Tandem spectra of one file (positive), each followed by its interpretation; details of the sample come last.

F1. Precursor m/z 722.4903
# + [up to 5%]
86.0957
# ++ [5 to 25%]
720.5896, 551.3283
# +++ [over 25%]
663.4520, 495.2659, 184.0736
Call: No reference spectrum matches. Formula candidates: C51H64NO2+, score 0.12. Retention 1337 s.

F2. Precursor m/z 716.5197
# + [up to 5%]
97.1010 [C7H13+], 86.0947
# ++ [5 to 25%]
716.5206 [C39H75NO8P+ precursor]
# +++ [over 25%]
184.0729
Call: C39H75NO8P+; most likely C39H74NO8P as [M+H]+. No structure assigned. Retention 1338 s.

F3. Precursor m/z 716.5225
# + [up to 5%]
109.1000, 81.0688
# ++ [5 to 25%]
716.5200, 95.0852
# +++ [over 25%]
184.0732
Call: Composition C39H75NO8P+; not identified further. Retention 1340 s.

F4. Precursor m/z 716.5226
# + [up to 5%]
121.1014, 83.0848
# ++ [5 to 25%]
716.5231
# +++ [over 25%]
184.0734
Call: Composition C39H75NO8P+; not identified further. This scan alone may not settle the call. Retention 1342 s.

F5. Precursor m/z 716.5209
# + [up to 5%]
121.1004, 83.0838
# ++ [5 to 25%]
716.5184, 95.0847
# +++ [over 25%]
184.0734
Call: Composition C39H75NO8P+; not identified further. Retention 1344 s.

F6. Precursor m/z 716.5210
# + [up to 5%]
121.1014, 81.0688 [C6H9+]
# ++ [5 to 25%]
716.5214 [C39H75NO8P+ precursor], 86.0961 [C5H12N+]
# +++ [over 25%]
184.0735
Call: C39H75NO8P+; most likely C39H74NO8P as [M+H]+. No structure assigned. Retention 1345 s.

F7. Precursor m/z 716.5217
# + [up to 5%]
95.0849 [C7H11+], 83.0843 [C6H11+]
# ++ [5 to 25%]
716.5206 [C39H75NO8P+ precursor]
# +++ [over 25%]
184.0735
Call: Ion formula probably C39H75NO8P+. Class: Glycerophospholipids. Retention 1347 s.

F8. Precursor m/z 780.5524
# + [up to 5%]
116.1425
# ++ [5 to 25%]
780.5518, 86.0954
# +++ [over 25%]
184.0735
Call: Composition C44H79NO8P+; not identified further. Retention 1349 s.

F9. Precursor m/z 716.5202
# + [up to 5%]
121.0996, 95.0844 [C7H11+]
# ++ [5 to 25%]
716.5195 [C39H75NO8P+ precursor], 86.0956 [C5H12N+]
# +++ [over 25%]
184.0728
Call: C39H75NO8P+; most likely C39H74NO8P as [M+H]+. No structure assigned. Class: Glycerophospholipids. Retention 1351 s.

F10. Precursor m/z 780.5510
# ++ [5 to 25%]
780.5502 [C44H79NO8P+ precursor], 86.0954 [C5H12N+]
# +++ [over 25%]
184.0727
Call: Ion formula probably C44H79NO8P+. Class: Glycerophospholipids. Retention 1352 s.

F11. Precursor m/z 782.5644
# ++ [5 to 25%]
782.5643 [C44H81NO8P+ precursor], 780.5512, 86.0954 [C5H12N+]
# +++ [over 25%]
184.0729
Call: C44H81NO8P+; most likely C44H80NO8P as [M+H]+. No structure assigned. Class: Glycerophospholipids. Retention 1355 s.

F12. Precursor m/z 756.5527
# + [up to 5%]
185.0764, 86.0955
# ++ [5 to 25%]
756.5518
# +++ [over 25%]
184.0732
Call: Ion formula probably C42H79NO8P+. This scan alone may not settle the call. Retention 1370 s.

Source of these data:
Organism or sample type: Mus musculus
Instrument: impact II
Preparation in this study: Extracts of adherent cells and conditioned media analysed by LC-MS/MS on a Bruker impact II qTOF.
This injection: dose: MOI 20; strain: RAW264.7; time: 3 h post exposure; treatment: exposed to B. thailandensis; material: cells
Study: Burkholderia thailandensis-exposed Murine Airway Epithelial and Murine Macrophage Cells and Monocultures
Accession: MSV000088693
